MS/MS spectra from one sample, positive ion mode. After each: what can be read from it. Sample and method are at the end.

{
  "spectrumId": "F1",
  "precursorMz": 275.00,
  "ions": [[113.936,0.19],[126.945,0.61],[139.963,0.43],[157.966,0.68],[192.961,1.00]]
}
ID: Reads as inorganic or metal-containing ion. This scan alone may not settle the call. Estimated probability 0.78. Retention 228 s.

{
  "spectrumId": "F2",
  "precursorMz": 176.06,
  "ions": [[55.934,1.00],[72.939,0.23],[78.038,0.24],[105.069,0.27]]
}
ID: Reads as inorganic or metal-containing ion. This scan alone may not settle the call. Estimated probability 0.78. Retention 228 s.

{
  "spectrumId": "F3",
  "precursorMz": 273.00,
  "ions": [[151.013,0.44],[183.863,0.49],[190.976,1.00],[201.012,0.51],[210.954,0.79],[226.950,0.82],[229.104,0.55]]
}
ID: Reads as inorganic or metal-containing ion. This scan alone may not settle the call. Estimated probability 0.78. Retention 228 s.

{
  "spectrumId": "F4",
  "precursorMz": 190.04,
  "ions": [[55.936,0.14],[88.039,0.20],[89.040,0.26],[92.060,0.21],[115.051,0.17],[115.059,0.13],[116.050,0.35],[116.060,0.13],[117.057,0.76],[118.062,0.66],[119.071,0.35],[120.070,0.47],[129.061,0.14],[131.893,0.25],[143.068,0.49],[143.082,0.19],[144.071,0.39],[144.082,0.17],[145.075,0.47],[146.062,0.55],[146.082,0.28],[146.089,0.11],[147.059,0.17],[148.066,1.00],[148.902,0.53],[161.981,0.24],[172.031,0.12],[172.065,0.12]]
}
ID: Reads as inorganic or metal-containing ion. This scan alone may not settle the call. Estimated probability 0.78. Retention 228 s.

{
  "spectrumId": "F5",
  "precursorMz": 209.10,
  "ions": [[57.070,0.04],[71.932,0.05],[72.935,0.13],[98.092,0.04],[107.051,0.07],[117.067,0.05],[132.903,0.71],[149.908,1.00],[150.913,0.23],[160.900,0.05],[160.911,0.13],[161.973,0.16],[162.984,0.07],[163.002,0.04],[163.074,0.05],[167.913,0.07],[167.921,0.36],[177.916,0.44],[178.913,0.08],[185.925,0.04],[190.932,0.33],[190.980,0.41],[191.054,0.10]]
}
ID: Reads as inorganic or metal-containing ion. Estimated probability 0.80. Retention 227 s.

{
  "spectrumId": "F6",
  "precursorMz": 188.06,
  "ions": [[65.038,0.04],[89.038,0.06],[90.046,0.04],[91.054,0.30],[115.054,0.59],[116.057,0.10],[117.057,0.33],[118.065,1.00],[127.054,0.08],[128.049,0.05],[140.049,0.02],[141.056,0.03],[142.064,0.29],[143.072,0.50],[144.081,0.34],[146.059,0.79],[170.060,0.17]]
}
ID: Reads as inorganic or metal-containing ion. This scan alone may not settle the call. Estimated probability 0.78. Retention 228 s.

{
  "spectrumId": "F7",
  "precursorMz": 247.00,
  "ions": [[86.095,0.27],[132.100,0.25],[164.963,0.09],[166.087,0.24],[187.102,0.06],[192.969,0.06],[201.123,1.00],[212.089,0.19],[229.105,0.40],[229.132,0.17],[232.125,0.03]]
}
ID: Reads as inorganic or metal-containing ion. This scan alone may not settle the call. Estimated probability 0.78. Retention 228 s.

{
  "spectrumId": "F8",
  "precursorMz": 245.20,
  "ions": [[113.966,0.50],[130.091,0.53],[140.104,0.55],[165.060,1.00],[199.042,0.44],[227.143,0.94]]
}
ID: Reads as inorganic or metal-containing ion. This scan alone may not settle the call. Estimated probability 0.78. Retention 228 s.

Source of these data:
Species: Mus musculus
Instrument: ABI Sciex 5600 TripleTOF
Preparation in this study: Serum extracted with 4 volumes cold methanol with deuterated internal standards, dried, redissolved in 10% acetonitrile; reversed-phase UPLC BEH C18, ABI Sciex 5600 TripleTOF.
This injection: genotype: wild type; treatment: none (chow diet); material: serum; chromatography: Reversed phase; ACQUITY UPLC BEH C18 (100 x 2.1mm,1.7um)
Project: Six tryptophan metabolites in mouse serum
